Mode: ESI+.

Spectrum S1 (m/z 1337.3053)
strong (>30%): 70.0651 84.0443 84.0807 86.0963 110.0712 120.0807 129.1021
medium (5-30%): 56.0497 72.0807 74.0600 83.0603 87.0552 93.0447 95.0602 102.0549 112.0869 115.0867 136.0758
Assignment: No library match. Formula: undetermined. Low-mass fragments fit 136.0758 C8H10NO+, 115.0867 C5H11N2O+, 112.0869 C5H10N3+, 110.0712 C5H8N3+, 102.0549 C4H8NO2+, 95.0602 C5H7N2+, 93.0447 C5H5N2+, 87.0552 C3H7N2O+, 86.0963 C5H12N+, 84.0807 C5H10N+, 84.0443 C4H6NO+, 83.0603 C4H7N2+, 74.0600 C3H8NO+, 72.0807 C4H10N+, 70.0651 C4H8N+, 56.0497 C3H6N+. RT = 288 s

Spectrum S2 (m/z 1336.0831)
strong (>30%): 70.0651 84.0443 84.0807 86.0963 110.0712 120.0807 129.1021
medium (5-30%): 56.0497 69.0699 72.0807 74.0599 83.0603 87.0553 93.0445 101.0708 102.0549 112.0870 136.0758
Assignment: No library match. Formula: undetermined. Low-mass fragments fit 136.0758 C8H10NO+, 112.0870 C5H10N3+, 110.0712 C5H8N3+, 102.0549 C4H8NO2+, 101.0708 C4H9N2O+, 93.0445 C5H5N2+, 87.0553 C3H7N2O+, 86.0963 C5H12N+, 84.0807 C5H10N+, 84.0443 C4H6NO+, 83.0603 C4H7N2+, 74.0599 C3H8NO+, 72.0807 C4H10N+, 70.0651 C4H8N+, 69.0699 C5H9+, 56.0497 C3H6N+. RT = 289 s

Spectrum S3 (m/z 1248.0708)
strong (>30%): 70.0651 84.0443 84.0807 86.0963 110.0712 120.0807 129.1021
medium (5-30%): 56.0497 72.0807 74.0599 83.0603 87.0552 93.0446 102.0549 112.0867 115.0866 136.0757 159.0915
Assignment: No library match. Formula: undetermined. Low-mass fragments fit 159.0915 C10H11N2+, 136.0757 C8H10NO+, 115.0866 C5H11N2O+, 112.0867 C5H10N3+, 110.0712 C5H8N3+, 102.0549 C4H8NO2+, 93.0446 C5H5N2+, 87.0552 C3H7N2O+, 86.0963 C5H12N+, 84.0807 C5H10N+, 84.0443 C4H6NO+, 83.0603 C4H7N2+, 74.0599 C3H8NO+, 72.0807 C4H10N+, 70.0651 C4H8N+, 56.0497 C3H6N+. RT = 289 s

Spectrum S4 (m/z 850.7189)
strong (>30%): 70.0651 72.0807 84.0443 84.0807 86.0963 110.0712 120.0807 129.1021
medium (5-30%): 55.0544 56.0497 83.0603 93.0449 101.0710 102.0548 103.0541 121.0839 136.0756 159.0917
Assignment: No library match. Formula: undetermined. Low-mass fragments fit 159.0917 C10H11N2+, 136.0756 C8H10NO+, 110.0712 C5H8N3+, 103.0541 C8H7+, 102.0548 C4H8NO2+, 101.0710 C4H9N2O+, 93.0449 C5H5N2+, 86.0963 C5H12N+, 84.0807 C5H10N+, 84.0443 C4H6NO+, 83.0603 C4H7N2+, 72.0807 C4H10N+, 70.0651 C4H8N+, 56.0497 C3H6N+, 55.0544 C4H7+. RT = 289 s

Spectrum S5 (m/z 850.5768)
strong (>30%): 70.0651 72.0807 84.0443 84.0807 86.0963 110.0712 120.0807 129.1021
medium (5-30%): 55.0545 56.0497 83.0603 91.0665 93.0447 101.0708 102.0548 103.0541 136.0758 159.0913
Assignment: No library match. Formula: undetermined. Low-mass fragments fit 159.0913 C10H11N2+, 136.0758 C8H10NO+, 110.0712 C5H8N3+, 103.0541 C8H7+, 102.0548 C4H8NO2+, 101.0708 C4H9N2O+, 93.0447 C5H5N2+, 86.0963 C5H12N+, 84.0807 C5H10N+, 84.0443 C4H6NO+, 83.0603 C4H7N2+, 72.0807 C4H10N+, 70.0651 C4H8N+, 56.0497 C3H6N+, 55.0545 C4H7+. RT = 289 s

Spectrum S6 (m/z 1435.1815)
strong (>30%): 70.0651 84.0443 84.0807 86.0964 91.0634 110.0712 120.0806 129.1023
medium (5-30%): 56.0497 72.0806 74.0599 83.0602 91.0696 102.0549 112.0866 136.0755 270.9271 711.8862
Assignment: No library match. Formula: undetermined. Low-mass fragments fit 136.0755 C8H10NO+, 112.0866 C5H10N3+, 110.0712 C5H8N3+, 102.0549 C4H8NO2+, 86.0964 C5H12N+, 84.0807 C5H10N+, 84.0443 C4H6NO+, 83.0602 C4H7N2+, 74.0599 C3H8NO+, 72.0806 C4H10N+, 70.0651 C4H8N+, 56.0497 C3H6N+. RT = 289 s

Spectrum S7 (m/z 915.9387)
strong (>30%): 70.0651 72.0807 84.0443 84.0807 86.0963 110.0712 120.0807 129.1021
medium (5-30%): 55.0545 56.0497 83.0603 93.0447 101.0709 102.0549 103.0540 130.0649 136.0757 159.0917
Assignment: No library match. Formula: undetermined. Low-mass fragments fit 159.0917 C10H11N2+, 136.0757 C8H10NO+, 130.0649 C9H8N+, 110.0712 C5H8N3+, 103.0540 C8H7+, 102.0549 C4H8NO2+, 101.0709 C4H9N2O+, 93.0447 C5H5N2+, 86.0963 C5H12N+, 84.0807 C5H10N+, 84.0443 C4H6NO+, 83.0603 C4H7N2+, 72.0807 C4H10N+, 70.0651 C4H8N+, 56.0497 C3H6N+, 55.0545 C4H7+. RT = 289 s

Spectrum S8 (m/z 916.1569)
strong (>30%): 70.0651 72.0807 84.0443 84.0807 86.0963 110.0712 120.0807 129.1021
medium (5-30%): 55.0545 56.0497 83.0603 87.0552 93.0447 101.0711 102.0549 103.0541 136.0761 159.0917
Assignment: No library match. Formula: undetermined. Low-mass fragments fit 159.0917 C10H11N2+, 136.0761 C8H10NO+, 110.0712 C5H8N3+, 103.0541 C8H7+, 102.0549 C4H8NO2+, 101.0711 C4H9N2O+, 93.0447 C5H5N2+, 87.0552 C3H7N2O+, 86.0963 C5H12N+, 84.0807 C5H10N+, 84.0443 C4H6NO+, 83.0603 C4H7N2+, 72.0807 C4H10N+, 70.0651 C4H8N+, 56.0497 C3H6N+, 55.0545 C4H7+. RT = 290 s

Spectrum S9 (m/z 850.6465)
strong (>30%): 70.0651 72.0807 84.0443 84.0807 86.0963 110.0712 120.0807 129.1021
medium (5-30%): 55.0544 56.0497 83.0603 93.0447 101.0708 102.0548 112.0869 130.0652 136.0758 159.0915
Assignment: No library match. Formula: undetermined. Low-mass fragments fit 159.0915 C10H11N2+, 136.0758 C8H10NO+, 130.0652 C9H8N+, 112.0869 C5H10N3+, 110.0712 C5H8N3+, 102.0548 C4H8NO2+, 101.0708 C4H9N2O+, 93.0447 C5H5N2+, 86.0963 C5H12N+, 84.0807 C5H10N+, 84.0443 C4H6NO+, 83.0603 C4H7N2+, 72.0807 C4H10N+, 70.0651 C4H8N+, 56.0497 C3H6N+, 55.0544 C4H7+. RT = 290 s

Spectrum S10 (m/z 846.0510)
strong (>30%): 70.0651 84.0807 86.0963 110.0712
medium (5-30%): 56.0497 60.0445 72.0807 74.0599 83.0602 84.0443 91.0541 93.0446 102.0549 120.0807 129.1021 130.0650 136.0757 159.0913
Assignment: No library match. Formula: undetermined. Low-mass fragments fit 159.0913 C10H11N2+, 136.0757 C8H10NO+, 130.0650 C9H8N+, 110.0712 C5H8N3+, 102.0549 C4H8NO2+, 93.0446 C5H5N2+, 91.0541 C7H7+, 86.0963 C5H12N+, 84.0807 C5H10N+, 84.0443 C4H6NO+, 83.0602 C4H7N2+, 74.0599 C3H8NO+, 72.0807 C4H10N+, 70.0651 C4H8N+, 60.0445 C2H6NO+, 56.0497 C3H6N+. RT = 290 s

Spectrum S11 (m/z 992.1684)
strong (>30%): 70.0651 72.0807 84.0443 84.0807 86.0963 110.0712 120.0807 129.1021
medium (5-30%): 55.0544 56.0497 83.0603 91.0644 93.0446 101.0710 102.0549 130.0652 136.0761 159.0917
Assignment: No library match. Formula: undetermined. Low-mass fragments fit 159.0917 C10H11N2+, 136.0761 C8H10NO+, 130.0652 C9H8N+, 110.0712 C5H8N3+, 102.0549 C4H8NO2+, 101.0710 C4H9N2O+, 93.0446 C5H5N2+, 86.0963 C5H12N+, 84.0807 C5H10N+, 84.0443 C4H6NO+, 83.0603 C4H7N2+, 72.0807 C4H10N+, 70.0651 C4H8N+, 56.0497 C3H6N+, 55.0544 C4H7+. RT = 290 s

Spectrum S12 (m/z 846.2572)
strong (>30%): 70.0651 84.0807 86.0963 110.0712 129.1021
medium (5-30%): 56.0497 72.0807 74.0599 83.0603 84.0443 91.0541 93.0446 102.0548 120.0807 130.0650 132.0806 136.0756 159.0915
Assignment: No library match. Formula: undetermined. Low-mass fragments fit 159.0915 C10H11N2+, 136.0756 C8H10NO+, 132.0806 C9H10N+, 130.0650 C9H8N+, 110.0712 C5H8N3+, 102.0548 C4H8NO2+, 93.0446 C5H5N2+, 91.0541 C7H7+, 86.0963 C5H12N+, 84.0807 C5H10N+, 84.0443 C4H6NO+, 83.0603 C4H7N2+, 74.0599 C3H8NO+, 72.0807 C4H10N+, 70.0651 C4H8N+, 56.0497 C3H6N+. RT = 290 s

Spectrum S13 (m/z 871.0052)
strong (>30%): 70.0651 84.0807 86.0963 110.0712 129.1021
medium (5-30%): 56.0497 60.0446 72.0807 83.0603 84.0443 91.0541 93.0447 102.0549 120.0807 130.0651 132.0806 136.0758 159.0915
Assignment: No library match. Formula: undetermined. Low-mass fragments fit 159.0915 C10H11N2+, 136.0758 C8H10NO+, 132.0806 C9H10N+, 130.0651 C9H8N+, 110.0712 C5H8N3+, 102.0549 C4H8NO2+, 93.0447 C5H5N2+, 91.0541 C7H7+, 86.0963 C5H12N+, 84.0807 C5H10N+, 84.0443 C4H6NO+, 83.0603 C4H7N2+, 72.0807 C4H10N+, 70.0651 C4H8N+, 60.0446 C2H6NO+, 56.0497 C3H6N+. RT = 290 s

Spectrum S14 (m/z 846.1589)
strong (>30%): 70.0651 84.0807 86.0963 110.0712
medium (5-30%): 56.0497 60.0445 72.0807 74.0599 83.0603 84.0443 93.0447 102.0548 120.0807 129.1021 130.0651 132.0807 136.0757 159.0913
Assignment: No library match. Formula: undetermined. Low-mass fragments fit 159.0913 C10H11N2+, 136.0757 C8H10NO+, 132.0807 C9H10N+, 130.0651 C9H8N+, 110.0712 C5H8N3+, 102.0548 C4H8NO2+, 93.0447 C5H5N2+, 86.0963 C5H12N+, 84.0807 C5H10N+, 84.0443 C4H6NO+, 83.0603 C4H7N2+, 74.0599 C3H8NO+, 72.0807 C4H10N+, 70.0651 C4H8N+, 60.0445 C2H6NO+, 56.0497 C3H6N+. RT = 291 s

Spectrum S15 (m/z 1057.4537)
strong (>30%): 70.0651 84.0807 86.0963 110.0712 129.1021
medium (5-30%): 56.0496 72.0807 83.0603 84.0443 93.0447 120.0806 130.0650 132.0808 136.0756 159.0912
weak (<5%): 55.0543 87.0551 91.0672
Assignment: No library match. Formula: undetermined. Low-mass fragments fit 159.0912 C10H11N2+, 136.0756 C8H10NO+, 132.0808 C9H10N+, 130.0650 C9H8N+, 110.0712 C5H8N3+, 93.0447 C5H5N2+, 86.0963 C5H12N+, 84.0807 C5H10N+, 84.0443 C4H6NO+, 83.0603 C4H7N2+, 72.0807 C4H10N+, 70.0651 C4H8N+, 56.0496 C3H6N+. RT = 291 s

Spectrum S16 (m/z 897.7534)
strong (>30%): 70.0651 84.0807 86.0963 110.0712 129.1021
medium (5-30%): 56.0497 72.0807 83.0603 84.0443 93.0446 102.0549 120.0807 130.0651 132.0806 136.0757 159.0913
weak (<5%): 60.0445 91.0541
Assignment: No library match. Formula: undetermined. Low-mass fragments fit 159.0913 C10H11N2+, 136.0757 C8H10NO+, 132.0806 C9H10N+, 130.0651 C9H8N+, 110.0712 C5H8N3+, 102.0549 C4H8NO2+, 93.0446 C5H5N2+, 86.0963 C5H12N+, 84.0807 C5H10N+, 84.0443 C4H6NO+, 83.0603 C4H7N2+, 72.0807 C4H10N+, 70.0651 C4H8N+, 56.0497 C3H6N+. RT = 291 s

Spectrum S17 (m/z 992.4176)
strong (>30%): 70.0651 [C4H8N+] 72.0807 [C4H10N+] 84.0444 [C4H6NO+] 84.0807 [C5H10N+] 86.0963 [C5H12N+] 110.0712 [C5H8N3+] 120.0808 129.1021
medium (5-30%): 55.0544 [C4H7+] 56.0497 [C3H6N+] 83.0603 [C4H7N2+] 93.0447 [C5H5N2+] 101.0708 [C4H9N2O+] 102.0550 [C4H8NO2+] 104.0528 130.0650 [C9H8N+] 136.0757 [C8H10NO+] 159.0919 [C10H11N2+]
Assignment: Best ion formula, uncertain: C50H63KN7O12+. Another ion of the same compound would help confirm this. Confidence 0.58. RT = 291 s

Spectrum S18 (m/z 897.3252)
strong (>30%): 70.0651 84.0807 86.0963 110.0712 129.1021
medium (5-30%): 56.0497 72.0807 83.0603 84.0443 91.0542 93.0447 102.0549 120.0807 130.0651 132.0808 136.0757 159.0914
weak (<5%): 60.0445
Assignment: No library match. Formula: undetermined. Low-mass fragments fit 159.0914 C10H11N2+, 136.0757 C8H10NO+, 132.0808 C9H10N+, 130.0651 C9H8N+, 110.0712 C5H8N3+, 102.0549 C4H8NO2+, 93.0447 C5H5N2+, 91.0542 C7H7+, 86.0963 C5H12N+, 84.0807 C5H10N+, 84.0443 C4H6NO+, 83.0603 C4H7N2+, 72.0807 C4H10N+, 70.0651 C4H8N+, 56.0497 C3H6N+. RT = 291 s

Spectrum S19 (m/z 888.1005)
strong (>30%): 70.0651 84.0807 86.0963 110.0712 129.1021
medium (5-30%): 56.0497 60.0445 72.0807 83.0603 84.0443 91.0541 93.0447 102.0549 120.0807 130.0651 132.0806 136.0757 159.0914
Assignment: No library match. Formula: undetermined. Low-mass fragments fit 159.0914 C10H11N2+, 136.0757 C8H10NO+, 132.0806 C9H10N+, 130.0651 C9H8N+, 110.0712 C5H8N3+, 102.0549 C4H8NO2+, 93.0447 C5H5N2+, 91.0541 C7H7+, 86.0963 C5H12N+, 84.0807 C5H10N+, 84.0443 C4H6NO+, 83.0603 C4H7N2+, 72.0807 C4H10N+, 70.0651 C4H8N+, 60.0445 C2H6NO+, 56.0497 C3H6N+. RT = 292 s

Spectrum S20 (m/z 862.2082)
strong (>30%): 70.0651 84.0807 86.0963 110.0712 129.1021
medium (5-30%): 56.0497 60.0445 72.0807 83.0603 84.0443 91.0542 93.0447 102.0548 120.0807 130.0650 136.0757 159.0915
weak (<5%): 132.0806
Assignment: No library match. Formula: undetermined. Low-mass fragments fit 159.0915 C10H11N2+, 136.0757 C8H10NO+, 130.0650 C9H8N+, 110.0712 C5H8N3+, 102.0548 C4H8NO2+, 93.0447 C5H5N2+, 91.0542 C7H7+, 86.0963 C5H12N+, 84.0807 C5H10N+, 84.0443 C4H6NO+, 83.0603 C4H7N2+, 72.0807 C4H10N+, 70.0651 C4H8N+, 60.0445 C2H6NO+, 56.0497 C3H6N+. RT = 292 s

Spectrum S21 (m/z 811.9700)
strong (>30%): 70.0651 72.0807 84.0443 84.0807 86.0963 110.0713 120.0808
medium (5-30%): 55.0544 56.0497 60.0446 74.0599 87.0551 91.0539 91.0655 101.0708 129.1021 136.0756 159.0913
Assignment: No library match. Formula: undetermined. Low-mass fragments fit 159.0913 C10H11N2+, 136.0756 C8H10NO+, 110.0713 C5H8N3+, 101.0708 C4H9N2O+, 91.0539 C7H7+, 87.0551 C3H7N2O+, 86.0963 C5H12N+, 84.0807 C5H10N+, 84.0443 C4H6NO+, 74.0599 C3H8NO+, 72.0807 C4H10N+, 70.0651 C4H8N+, 60.0446 C2H6NO+, 56.0497 C3H6N+, 55.0544 C4H7+. RT = 293 s

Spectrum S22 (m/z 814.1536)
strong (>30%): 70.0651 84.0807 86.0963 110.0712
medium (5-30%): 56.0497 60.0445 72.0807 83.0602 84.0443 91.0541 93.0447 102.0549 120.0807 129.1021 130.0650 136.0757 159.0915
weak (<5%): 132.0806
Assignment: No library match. Formula: undetermined. Low-mass fragments fit 159.0915 C10H11N2+, 136.0757 C8H10NO+, 130.0650 C9H8N+, 110.0712 C5H8N3+, 102.0549 C4H8NO2+, 93.0447 C5H5N2+, 91.0541 C7H7+, 86.0963 C5H12N+, 84.0807 C5H10N+, 84.0443 C4H6NO+, 83.0602 C4H7N2+, 72.0807 C4H10N+, 70.0651 C4H8N+, 60.0445 C2H6NO+, 56.0497 C3H6N+. RT = 293 s

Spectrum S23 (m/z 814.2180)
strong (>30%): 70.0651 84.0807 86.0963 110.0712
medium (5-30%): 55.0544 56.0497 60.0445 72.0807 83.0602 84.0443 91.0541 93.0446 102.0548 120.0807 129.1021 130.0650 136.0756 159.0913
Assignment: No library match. Formula: undetermined. Low-mass fragments fit 159.0913 C10H11N2+, 136.0756 C8H10NO+, 130.0650 C9H8N+, 110.0712 C5H8N3+, 102.0548 C4H8NO2+, 93.0446 C5H5N2+, 91.0541 C7H7+, 86.0963 C5H12N+, 84.0807 C5H10N+, 84.0443 C4H6NO+, 83.0602 C4H7N2+, 72.0807 C4H10N+, 70.0651 C4H8N+, 60.0445 C2H6NO+, 56.0497 C3H6N+, 55.0544 C4H7+. RT = 293 s

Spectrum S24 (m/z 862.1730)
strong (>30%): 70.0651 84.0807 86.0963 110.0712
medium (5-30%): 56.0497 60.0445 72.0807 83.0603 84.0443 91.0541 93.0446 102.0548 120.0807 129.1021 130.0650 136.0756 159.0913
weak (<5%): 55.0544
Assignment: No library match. Formula: undetermined. Low-mass fragments fit 159.0913 C10H11N2+, 136.0756 C8H10NO+, 130.0650 C9H8N+, 110.0712 C5H8N3+, 102.0548 C4H8NO2+, 93.0446 C5H5N2+, 91.0541 C7H7+, 86.0963 C5H12N+, 84.0807 C5H10N+, 84.0443 C4H6NO+, 83.0603 C4H7N2+, 72.0807 C4H10N+, 70.0651 C4H8N+, 60.0445 C2H6NO+, 56.0497 C3H6N+. RT = 293 s

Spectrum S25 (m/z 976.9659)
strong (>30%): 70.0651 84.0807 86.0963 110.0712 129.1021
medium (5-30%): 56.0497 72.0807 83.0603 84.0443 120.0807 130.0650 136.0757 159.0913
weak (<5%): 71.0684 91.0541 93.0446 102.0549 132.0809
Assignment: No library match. Formula: undetermined. Low-mass fragments fit 159.0913 C10H11N2+, 136.0757 C8H10NO+, 130.0650 C9H8N+, 110.0712 C5H8N3+, 86.0963 C5H12N+, 84.0807 C5H10N+, 84.0443 C4H6NO+, 83.0603 C4H7N2+, 72.0807 C4H10N+, 70.0651 C4H8N+, 56.0497 C3H6N+. RT = 293 s

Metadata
Sample origin: Mus musculus
Acquired on: Q Exactive
Genotype: wild type
Extract: 70% methanol
Material: liver
Study: BAAT knockout mouse metabolome
